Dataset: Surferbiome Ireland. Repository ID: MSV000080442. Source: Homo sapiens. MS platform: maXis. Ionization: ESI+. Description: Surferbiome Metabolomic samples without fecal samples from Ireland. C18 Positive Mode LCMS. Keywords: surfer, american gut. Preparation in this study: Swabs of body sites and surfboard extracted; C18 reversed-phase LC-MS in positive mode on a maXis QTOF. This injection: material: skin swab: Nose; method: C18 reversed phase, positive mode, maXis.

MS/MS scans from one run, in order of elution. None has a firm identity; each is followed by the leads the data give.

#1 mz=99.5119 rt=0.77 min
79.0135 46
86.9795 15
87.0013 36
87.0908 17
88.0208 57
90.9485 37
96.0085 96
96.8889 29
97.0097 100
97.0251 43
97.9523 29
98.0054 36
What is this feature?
Not annotated.

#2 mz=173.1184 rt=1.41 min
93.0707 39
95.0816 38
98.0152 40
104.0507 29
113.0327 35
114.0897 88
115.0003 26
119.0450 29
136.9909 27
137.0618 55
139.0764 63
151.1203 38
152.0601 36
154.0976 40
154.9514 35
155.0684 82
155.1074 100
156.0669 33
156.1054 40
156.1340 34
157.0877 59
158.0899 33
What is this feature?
Best ion formula, uncertain: C9H17O3+. Some main peaks are unassigned, so the spectrum may be mixed.

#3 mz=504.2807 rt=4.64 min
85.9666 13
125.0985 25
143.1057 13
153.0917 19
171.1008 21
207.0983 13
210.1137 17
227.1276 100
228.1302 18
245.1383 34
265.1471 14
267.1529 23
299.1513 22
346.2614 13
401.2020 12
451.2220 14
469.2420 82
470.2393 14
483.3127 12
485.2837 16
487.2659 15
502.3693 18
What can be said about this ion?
Neutral losses: H2O + NH3 to 469.2420. Low-mass fragments fit 153.0917 C9H13O2+.
